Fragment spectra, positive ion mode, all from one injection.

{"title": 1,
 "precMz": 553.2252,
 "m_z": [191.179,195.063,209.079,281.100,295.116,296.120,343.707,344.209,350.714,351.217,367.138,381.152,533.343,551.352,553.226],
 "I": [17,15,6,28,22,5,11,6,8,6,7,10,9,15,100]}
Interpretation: Ranked ion formulas (unconfirmed): C25H38NaO12+ 0.14. Retention time: 566 s.

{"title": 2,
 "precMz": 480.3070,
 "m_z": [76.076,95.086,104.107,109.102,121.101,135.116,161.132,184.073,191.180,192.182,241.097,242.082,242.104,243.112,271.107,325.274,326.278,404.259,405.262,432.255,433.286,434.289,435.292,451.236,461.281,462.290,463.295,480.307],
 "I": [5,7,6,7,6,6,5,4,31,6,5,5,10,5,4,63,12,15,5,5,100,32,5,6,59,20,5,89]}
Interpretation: Best ion formula, uncertain: C23H47NO7P+. Retention time: 569 s.

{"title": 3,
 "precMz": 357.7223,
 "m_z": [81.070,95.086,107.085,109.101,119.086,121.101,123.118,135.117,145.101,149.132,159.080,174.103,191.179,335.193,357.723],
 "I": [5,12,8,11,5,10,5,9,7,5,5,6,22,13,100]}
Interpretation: Small ions: 149.132 C11H17+, 145.101 C11H13+, 135.117 C10H15+, 123.118 C9H15+, 121.101 C9H13+, 119.086 C9H11+, 109.101 C8H13+, 107.085 C8H11+, 95.086 C7H11+, 81.070 C6H9+. Retention time: 556 s.

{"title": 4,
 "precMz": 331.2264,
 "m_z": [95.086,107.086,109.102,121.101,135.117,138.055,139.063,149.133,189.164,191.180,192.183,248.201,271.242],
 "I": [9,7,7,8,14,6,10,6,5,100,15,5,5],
 "annotation": ["C7H11+","C8H11+","C8H13+","C9H13+","C10H15+ loss of C11H16O3","","","C11H17+ loss of C10H14O3","C14H21+ loss of C7H10O3","","","",""]}
Interpretation: Ion C21H31O3+, likely [M+H]+ of C21H30O3; structure open. Retention time: 544 s.

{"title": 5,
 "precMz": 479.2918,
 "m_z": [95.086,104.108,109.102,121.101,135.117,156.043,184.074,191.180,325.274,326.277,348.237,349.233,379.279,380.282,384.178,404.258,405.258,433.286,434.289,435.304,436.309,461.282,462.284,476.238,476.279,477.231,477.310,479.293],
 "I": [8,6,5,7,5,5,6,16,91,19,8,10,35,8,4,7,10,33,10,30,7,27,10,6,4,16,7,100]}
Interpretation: Precursor loses H2O to 461.282, CO2 to 435.304, CH2O2 to 433.286. Ranked ion formulas (unconfirmed): C26H43N2O4S+ 0.55. Under C26H43N2O4S+: assigned ions: 461.282 C26H41N2O3S+, 435.304 C25H43N2O2S+, 433.286 C25H41N2O2S+, 405.258 C23H37N2O2S+, 379.279 C22H39N2OS+, 349.233 C20H33N2OS+, 348.237 C21H34NOS+, 325.274 C20H37O3+, 135.117 C10H15+, 121.101 C9H13+, 109.102 C8H13+, 104.108 C5H14NO+, 95.086 C7H11+. Retention time: 554 s.

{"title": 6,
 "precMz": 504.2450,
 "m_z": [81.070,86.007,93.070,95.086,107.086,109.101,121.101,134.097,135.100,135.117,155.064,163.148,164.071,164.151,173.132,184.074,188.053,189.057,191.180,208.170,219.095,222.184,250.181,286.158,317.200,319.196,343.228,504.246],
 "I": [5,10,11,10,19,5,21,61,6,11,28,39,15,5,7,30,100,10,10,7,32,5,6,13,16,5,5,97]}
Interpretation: Small ions: 173.132 C13H17+, 163.148 C12H19+, 135.117 C10H15+, 134.097 C9H12N+, 121.101 C9H13+, 109.101 C8H13+, 107.086 C8H11+, 95.086 C7H11+, 93.070 C7H9+. Retention time: 556 s.

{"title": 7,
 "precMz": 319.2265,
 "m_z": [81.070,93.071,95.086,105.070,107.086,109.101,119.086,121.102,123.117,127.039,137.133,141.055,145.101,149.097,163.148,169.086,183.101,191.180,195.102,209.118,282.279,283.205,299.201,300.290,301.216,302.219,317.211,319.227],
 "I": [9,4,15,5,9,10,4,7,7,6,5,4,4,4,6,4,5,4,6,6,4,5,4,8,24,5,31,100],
 "annotation": ["C6H9+","C7H9+","C7H11+","C8H9+","C8H11+","C8H13+","C9H11+","C9H13+ loss of C11H18O3","C9H15+ loss of C11H16O3","C6H7O3+ loss of C14H24","C10H17+ loss of C10H14O3","C7H9O3+ loss of C13H22","C11H13+ loss of C9H18O3","C10H13O+ loss of C10H18O2","C12H19+ loss of C8H12O3","C9H13O3+ loss of C11H18","C10H15O3+ loss of C10H16","","C11H15O3+ loss of C9H16","C12H17O3+ loss of C8H14","","C20H27O+ loss of 2 H2O","","","C20H29O2+ loss of H2O","","","C20H31O3+ precursor"]}
Interpretation: Ion formula C20H31O3+; adduct and structure open. Retention time: 549 s.

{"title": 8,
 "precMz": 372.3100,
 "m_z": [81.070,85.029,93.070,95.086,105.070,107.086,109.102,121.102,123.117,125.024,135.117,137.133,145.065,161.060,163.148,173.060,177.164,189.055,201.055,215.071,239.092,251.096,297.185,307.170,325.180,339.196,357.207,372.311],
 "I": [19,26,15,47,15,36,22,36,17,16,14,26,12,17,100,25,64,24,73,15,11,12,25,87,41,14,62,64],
 "annotation": ["C6H9+","C4H5O2+","C7H9+","C7H11+","C8H9+","C8H11+","C8H13+","C9H13+","C9H15+","C6H5O3+","C10H15+","C10H17+","C10H9O+","","C12H19+","","C13H21+ loss of C8H21NO4","","","","","","","","","","","C21H42NO4+ precursor"]}
Interpretation: Best ion formula, uncertain: C21H42NO4+. Retention time: 573 s.

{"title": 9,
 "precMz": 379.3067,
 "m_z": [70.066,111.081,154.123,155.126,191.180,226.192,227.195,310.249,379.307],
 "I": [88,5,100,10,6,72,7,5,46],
 "annotation": ["C4H8N+","C7H11O+","C9H16NO+","","","C12H24N3O+ loss of C9H15NO","","C17H32N3O2+ loss of C4H7N","C21H39N4O2+ precursor"]}
Interpretation: Ion C21H39N4O2+, likely [M+H]+ of C21H38N4O2; structure open. Retention time: 539 s.

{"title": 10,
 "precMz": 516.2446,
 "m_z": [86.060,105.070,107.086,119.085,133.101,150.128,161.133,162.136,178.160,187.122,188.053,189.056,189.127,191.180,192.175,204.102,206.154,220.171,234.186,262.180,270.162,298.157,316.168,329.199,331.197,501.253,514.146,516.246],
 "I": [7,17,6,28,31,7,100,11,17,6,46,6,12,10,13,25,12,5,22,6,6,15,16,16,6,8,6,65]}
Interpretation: Small ions: 161.133 C12H17+, 150.128 C10H16N+, 133.101 C10H13+, 119.085 C9H11+, 107.086 C8H11+, 105.070 C8H9+, 86.060 C4H8NO+. Retention time: 545 s.

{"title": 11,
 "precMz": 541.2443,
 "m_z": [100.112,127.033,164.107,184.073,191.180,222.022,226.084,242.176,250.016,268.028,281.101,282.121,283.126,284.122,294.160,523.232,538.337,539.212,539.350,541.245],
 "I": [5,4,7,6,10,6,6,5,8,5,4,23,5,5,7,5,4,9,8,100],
 "annotation": ["C6H14N+","","C10H14NO+","","","","","C13H24NO3+","","","C12H19ClN2NaO2+","","","","","C28H37ClN2NaO4+ loss of H2O","","","","C28H39ClN2NaO5+ precursor"]}
Interpretation: Ion C28H39ClN2NaO5+, likely [M+Na]+ of C28H39ClN2O5; structure open. This ion alone may not settle the call. Retention time: 539 s.

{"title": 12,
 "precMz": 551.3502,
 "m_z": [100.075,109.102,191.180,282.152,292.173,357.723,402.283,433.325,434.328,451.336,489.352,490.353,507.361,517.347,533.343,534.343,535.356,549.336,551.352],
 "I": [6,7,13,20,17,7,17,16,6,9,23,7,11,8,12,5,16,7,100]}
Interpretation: Precursor loses H2O to 533.343, CO2 to 507.361. Small ions: 109.102 C8H13+. Ranked ion formulas (unconfirmed): C30H51N2O5S+ 0.44. Retention time: 551 s.

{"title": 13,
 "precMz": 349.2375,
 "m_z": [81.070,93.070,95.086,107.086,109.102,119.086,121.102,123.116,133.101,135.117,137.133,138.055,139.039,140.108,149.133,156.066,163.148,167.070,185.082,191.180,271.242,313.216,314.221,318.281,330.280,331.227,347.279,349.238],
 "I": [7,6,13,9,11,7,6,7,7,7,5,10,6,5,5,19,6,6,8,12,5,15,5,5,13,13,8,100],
 "annotation": ["C6H9+","C7H9+","C7H11+","C8H11+","C8H13+","C9H11+","C9H13+","C9H15+","C10H13+","C10H15+","C10H17+","","C7H7O3+","","C11H17+","","C12H19+ loss of C9H14O4","C9H11O3+ loss of C12H22O","C9H13O4+ loss of C12H20","","C20H31+ loss of CH2O4","C21H29O2+ loss of 2 H2O","","","","C21H31O3+ loss of H2O","","C21H33O4+ precursor"]}
Interpretation: Ion C21H33O4+, likely [M+H]+ of C21H32O4; structure open. Retention time: 533 s.

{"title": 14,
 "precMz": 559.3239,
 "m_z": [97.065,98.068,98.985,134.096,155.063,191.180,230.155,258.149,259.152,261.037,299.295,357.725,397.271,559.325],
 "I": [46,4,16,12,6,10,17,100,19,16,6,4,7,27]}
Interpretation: Small ions: 134.096 C9H12N+, 97.065 C6H9O+. Retention time: 550 s.

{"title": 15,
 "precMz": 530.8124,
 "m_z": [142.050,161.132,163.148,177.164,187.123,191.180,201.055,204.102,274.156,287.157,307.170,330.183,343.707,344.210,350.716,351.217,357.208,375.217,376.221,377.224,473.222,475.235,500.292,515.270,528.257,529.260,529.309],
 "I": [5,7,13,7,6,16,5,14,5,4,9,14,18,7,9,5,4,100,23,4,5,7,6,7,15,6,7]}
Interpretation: Small ions: 163.148 C12H19+, 161.132 C12H17+, 142.050 C6H8NO3+. Retention time: 576 s.

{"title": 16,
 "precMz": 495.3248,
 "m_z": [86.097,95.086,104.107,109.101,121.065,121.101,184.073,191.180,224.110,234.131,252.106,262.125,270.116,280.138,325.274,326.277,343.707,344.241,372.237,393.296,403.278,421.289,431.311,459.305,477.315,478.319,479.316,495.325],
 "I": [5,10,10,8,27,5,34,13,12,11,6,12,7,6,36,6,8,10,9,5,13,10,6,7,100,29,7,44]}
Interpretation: Precursor loses H2O to 477.315. Ranked ion formulas (unconfirmed): C27H47N2O4S+ 0.82. If right, neutral C27H46N2O4S, [M+H]+. Under C27H47N2O4S+: assigned ions: 477.315 C27H45N2O3S+, 459.305 C27H43N2O2S+, 431.311 C26H43N2OS+, 421.289 C24H41N2O2S+, 403.278 C24H39N2OS+, 393.296 C23H41N2OS+, 344.241 C22H34NS+, 325.274 C20H37O3+, 280.138 C15H22NO2S+, 270.116 C13H20NO3S+, 262.125 C15H20NOS+, 252.106 C13H18NO2S+, 234.131 C14H20NS+, 224.110 C12H18NOS+, 121.101 C9H13+, 121.065 C8H9O+, 109.101 C8H13+, 104.107 C5H14NO+, 95.086 C7H11+, 86.097 C5H12N+. Retention time: 566 s.

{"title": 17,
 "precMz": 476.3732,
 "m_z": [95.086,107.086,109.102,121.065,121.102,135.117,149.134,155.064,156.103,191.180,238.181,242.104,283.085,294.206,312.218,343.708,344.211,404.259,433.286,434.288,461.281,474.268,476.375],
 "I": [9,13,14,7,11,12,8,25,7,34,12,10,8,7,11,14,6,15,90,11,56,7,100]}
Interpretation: Small ions: 156.103 C8H14NO2+, 135.117 C10H15+, 121.102 C9H13+, 121.065 C8H9O+, 109.102 C8H13+, 107.086 C8H11+, 95.086 C7H11+. Retention time: 577 s.

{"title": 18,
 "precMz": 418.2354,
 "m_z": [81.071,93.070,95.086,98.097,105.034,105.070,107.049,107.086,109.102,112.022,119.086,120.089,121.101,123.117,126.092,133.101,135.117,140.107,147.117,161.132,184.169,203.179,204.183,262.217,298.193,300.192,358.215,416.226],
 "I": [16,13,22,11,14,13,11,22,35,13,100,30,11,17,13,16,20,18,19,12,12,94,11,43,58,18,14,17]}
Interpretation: Precursor loses C2H4O2 to 358.215. Ranked ion formulas (unconfirmed): C20H37NO6P+ 0.51. If right, neutral C20H36NO6P, [M+H]+. Under C20H37NO6P+: fragment formulas: 358.215 C18H33NO4P+, 300.192 C12H31NO5P+, 262.217 C17H28NO+, 203.179 C15H23+, 184.169 C11H22NO+, 161.132 C12H17+, 147.117 C11H15+, 140.107 C8H14NO+, 135.117 C10H15+, 133.101 C10H13+, 126.092 C7H12NO+, 123.117 C9H15+, 121.101 C9H13+, 119.086 C9H11+, 109.102 C8H13+, 107.086 C8H11+, 107.049 C7H7O+, 105.070 C8H9+, 105.034 C7H5O+, 98.097 C6H12N+, 95.086 C7H11+, 93.070 C7H9+, 81.071 C6H9+. Retention time: 536 s.

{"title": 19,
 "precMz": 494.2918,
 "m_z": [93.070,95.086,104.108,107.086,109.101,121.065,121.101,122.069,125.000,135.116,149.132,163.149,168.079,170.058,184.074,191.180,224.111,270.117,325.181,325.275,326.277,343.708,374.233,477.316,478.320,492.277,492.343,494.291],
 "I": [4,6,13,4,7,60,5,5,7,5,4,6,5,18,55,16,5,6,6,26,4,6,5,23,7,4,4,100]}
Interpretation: Small ions: 163.149 C12H19+, 149.132 C11H17+, 135.116 C10H15+, 121.101 C9H13+, 109.101 C8H13+, 107.086 C8H11+, 104.108 C5H14NO+, 95.086 C7H11+, 93.070 C7H9+. Often a marker: 104.108 (choline); isomers are possible. Ranked ion formulas (unconfirmed): C27H44NO5S+ 0.39. Retention time: 562 s.

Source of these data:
Organism or sample type: Smenospongia (sponge)
Material: frozen sponge tissue
Setting: Florida Keys
Extract: dichloromethane-methanol (1:1)
Method: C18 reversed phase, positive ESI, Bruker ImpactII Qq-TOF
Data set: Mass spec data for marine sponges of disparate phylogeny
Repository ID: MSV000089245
